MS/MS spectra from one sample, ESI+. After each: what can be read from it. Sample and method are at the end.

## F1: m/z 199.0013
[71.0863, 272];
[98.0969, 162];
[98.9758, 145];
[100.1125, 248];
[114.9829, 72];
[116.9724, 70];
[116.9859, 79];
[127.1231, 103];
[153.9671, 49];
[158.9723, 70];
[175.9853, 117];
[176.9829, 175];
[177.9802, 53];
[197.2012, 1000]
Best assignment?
Unknown. The spectrum may be mixed. Eluted at 6.0 min. Collision energy 30.

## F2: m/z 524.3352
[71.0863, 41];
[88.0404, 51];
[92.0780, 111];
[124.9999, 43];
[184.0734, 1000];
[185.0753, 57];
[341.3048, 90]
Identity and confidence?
Tentatively the lipid PC 17:0 (C25H50NO8P, [M+H]+). A better scan would help confirm this. Eluted at 6.1 min. Collision energy 30.

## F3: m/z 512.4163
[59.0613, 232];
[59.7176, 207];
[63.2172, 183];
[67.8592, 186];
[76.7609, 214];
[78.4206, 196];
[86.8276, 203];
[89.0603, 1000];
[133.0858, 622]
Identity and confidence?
Tentatively Dodecylheptaglycol, CCCCCCCCCCCCOCCOCCOCCOCCOCCOCCOCCO or a related isomer (C26H54O8, [M+NH4]+). Eluted at 6.1 min. Collision energy 30.
Chance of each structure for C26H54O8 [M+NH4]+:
  Dodecylheptaglycol, CCCCCCCCCCCCOCCOCCOCCOCCOCCOCCOCCO (0.51)
  not listed (0.49)

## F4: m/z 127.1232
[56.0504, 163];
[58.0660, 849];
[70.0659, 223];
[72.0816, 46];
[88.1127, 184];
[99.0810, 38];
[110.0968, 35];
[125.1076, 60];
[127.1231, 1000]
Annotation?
Main product ions: 88.1127 C5H14N+, 70.0659 C4H8N+, 58.0660 C3H8N+. Ion C7H15N2+, likely [M+H]+ of C7H14N2; structure open. Eluted at 6.1 min. Collision energy 30.

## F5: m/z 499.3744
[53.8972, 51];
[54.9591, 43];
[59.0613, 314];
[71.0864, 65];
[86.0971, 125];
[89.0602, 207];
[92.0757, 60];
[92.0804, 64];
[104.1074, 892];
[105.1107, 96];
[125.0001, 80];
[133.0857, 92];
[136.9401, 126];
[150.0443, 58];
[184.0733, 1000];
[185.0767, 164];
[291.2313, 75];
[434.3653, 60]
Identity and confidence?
Low-mass fragments fit 104.1074 C5H14NO+, 89.0602 C4H9O2+, 86.0971 C5H12N+, 71.0864 C5H11+, 59.0613 C2H7N2+. Possible markers: 104.1074 (choline), 89.0602 (polyethylene glycol unit). Eluted at 6.1 min. Collision energy 30.

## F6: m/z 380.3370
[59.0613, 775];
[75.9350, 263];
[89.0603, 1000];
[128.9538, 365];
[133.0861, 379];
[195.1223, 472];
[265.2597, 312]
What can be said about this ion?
Likely 3,6,9,12-Tetraoxatetracosan-1-ol, CCCCCCCCCCCCOCCOCCOCCOCCO or a close isomer (C20H42O5, [M+NH4]+). Eluted at 6.1 min. Collision energy 30.

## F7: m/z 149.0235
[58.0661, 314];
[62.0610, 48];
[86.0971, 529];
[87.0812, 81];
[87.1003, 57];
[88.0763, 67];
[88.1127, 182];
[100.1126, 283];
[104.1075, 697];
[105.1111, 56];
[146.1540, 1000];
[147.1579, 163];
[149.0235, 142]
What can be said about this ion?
No confident match or formula. Eluted at 6.1 min. Collision energy 30.

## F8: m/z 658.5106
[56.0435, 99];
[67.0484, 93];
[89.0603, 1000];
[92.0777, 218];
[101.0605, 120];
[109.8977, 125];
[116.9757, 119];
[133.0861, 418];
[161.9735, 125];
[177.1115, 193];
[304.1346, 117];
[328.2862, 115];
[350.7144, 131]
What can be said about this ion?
Fragments: 133.0861 C6H13O3+, 89.0603 C4H9O2+. Tentatively C13-Alcohol-10-ethoxylate, CCCCCCCCCCCCCOCCOCCOCCOCCOCCOCCOCCOCCOCCOCCO or a related isomer (C33H68O11, [M+NH4]+). Eluted at 6.1 min. Collision energy 30.
Chance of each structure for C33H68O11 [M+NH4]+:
  C13-Alcohol-10-ethoxylate, CCCCCCCCCCCCCOCCOCCOCCOCCOCCOCCOCCOCCOCCOCCO (0.35)
  CCCCCCCOCCOCCOCCOCCOCCOCCOCCOCCOCCOCCOCCCCCC (0.04)
  CCCCCCCOCCOCCOCCOCCOCC(O)COCCOCCOCCOCCOCCCCCCC (0.04)
  CCCCCCCCOCCOCCOCCOCCOCCOCCOCCOCCOCCOCCOCCCCC (0.03)
  not listed (0.54)

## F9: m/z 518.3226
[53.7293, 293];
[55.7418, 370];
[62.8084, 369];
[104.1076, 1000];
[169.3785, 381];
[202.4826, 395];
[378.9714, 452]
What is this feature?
Composition C24H50NNaO7P+; not identified further. A better scan would help confirm this. Much of the strong signal is not assigned to this ion. Eluted at 6.2 min. Collision energy 30.

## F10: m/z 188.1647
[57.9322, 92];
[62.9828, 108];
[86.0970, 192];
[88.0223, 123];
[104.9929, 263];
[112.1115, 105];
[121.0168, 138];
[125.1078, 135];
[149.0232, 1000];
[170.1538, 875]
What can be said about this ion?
Composition C10H22NO2+; not identified further. A better scan would help confirm this. Much of the strong signal is not assigned to this ion. Eluted at 6.2 min. Collision energy 30.

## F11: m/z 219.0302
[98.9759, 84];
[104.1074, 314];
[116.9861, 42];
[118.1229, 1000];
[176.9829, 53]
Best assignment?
Unknown. The spectrum may be mixed. Eluted at 6.2 min. Collision energy 30.

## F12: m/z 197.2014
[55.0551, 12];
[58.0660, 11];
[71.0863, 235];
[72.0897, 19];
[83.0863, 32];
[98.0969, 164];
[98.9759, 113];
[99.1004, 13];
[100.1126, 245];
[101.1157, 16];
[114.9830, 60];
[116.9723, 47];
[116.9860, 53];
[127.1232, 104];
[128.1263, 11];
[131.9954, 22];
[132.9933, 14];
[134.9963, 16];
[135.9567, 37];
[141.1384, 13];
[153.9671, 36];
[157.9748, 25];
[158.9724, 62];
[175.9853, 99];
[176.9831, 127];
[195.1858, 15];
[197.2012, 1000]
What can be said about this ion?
Tentative composition C12H25N2+. The call may need more than this one scan. Eluted at 6.2 min. Collision energy 30.

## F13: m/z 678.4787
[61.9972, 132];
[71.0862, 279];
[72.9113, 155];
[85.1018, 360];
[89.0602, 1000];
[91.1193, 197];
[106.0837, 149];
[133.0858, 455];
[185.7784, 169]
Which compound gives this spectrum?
Ion C35H68NO11+, likely [M+NH4]+ of C35H64O11; structure open. Eluted at 6.2 min. Collision energy 30.
Chance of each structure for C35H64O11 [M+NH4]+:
  CCCCCCCCCc1ccc(OCCOCCOCCOCCOCCOCCOCCOCCOCCOCCO)cc1 (0.46)
  not listed (0.54)

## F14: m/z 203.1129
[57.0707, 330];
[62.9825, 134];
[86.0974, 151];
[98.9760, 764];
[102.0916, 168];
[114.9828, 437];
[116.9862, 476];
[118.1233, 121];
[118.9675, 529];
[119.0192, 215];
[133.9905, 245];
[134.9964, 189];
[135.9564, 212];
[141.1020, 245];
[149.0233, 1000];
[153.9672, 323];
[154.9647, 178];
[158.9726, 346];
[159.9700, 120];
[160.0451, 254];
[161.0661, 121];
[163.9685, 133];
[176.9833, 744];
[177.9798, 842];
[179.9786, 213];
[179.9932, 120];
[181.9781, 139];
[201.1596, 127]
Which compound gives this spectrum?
Low-mass fragments fit 102.0916 C5H12NO+. The spectrum may be mixed. Eluted at 6.2 min. Collision energy 30.

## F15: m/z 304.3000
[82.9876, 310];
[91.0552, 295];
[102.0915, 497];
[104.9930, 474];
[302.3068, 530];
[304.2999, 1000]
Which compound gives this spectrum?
Composition C21H38N+; not identified further. A better scan would help confirm this. Much of the strong signal is not assigned to this ion. Eluted at 6.2 min. Collision energy 30.

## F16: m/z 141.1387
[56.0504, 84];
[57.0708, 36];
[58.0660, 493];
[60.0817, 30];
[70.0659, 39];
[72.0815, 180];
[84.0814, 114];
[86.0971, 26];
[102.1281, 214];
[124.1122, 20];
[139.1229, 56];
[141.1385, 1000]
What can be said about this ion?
Fragments: 102.1281 C6H16N+, 72.0815 C4H10N+, 58.0660 C3H8N+. Ion C8H17N2+, likely [M+H]+ of C8H16N2; structure open. Eluted at 6.2 min. Collision energy 30.

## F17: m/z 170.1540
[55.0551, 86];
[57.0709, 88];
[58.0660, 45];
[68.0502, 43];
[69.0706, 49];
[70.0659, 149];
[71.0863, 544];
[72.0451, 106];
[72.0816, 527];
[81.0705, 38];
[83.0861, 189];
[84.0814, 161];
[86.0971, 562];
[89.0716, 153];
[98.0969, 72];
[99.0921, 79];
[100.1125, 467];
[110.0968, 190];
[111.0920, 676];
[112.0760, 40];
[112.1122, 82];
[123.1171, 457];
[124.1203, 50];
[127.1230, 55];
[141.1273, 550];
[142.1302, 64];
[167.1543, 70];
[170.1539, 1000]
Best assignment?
Main product ions: 141.1273 C9H17O+, 123.1171 C9H15+, 100.1125 C6H14N+, 86.0971 C5H12N+, 72.0816 C4H10N+, 71.0863 C5H11+. Ion C10H20NO+, likely [M+H]+ of C10H19NO; structure open. Eluted at 6.2 min. Collision energy 30.

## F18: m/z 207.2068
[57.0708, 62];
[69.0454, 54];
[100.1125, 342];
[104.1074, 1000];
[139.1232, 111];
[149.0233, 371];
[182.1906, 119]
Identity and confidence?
Possibly a dimer of the ion at 104.1074. Low-mass fragments fit 104.1074 C5H14NO+. Possible markers: 104.1074 (choline). Eluted at 6.2 min. Collision energy 30.

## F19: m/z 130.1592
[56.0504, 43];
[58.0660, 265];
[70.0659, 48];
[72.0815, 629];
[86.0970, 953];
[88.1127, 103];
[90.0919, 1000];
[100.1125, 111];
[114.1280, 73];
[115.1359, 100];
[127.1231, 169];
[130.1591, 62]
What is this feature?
Fragments: 86.0970 C5H12N+, 72.0815 C4H10N+, 58.0660 C3H8N+. Composition C8H20N+; not identified further. Class: Organonitrogen compounds. Eluted at 6.2 min. Collision energy 30.
Chance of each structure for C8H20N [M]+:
  diethyl-methyl-propylazanium, CCC[N+](C)(CC)CC (0.06)
  Tetraethylammonium, CC[N+](CC)(CC)CC (0.04)
  not listed (0.90)

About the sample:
Source: Homo sapiens
Instrument: Thermo Q Exactive Orbitrap
Sample: strain: mobilized peripheral blood CD34+ cells; material: cultured cells; chromatography: Reversed phase; ACQUITY UPLC HSS T3 (150 x 2.1mm,1.8um); group: mPB-CD34+
Title: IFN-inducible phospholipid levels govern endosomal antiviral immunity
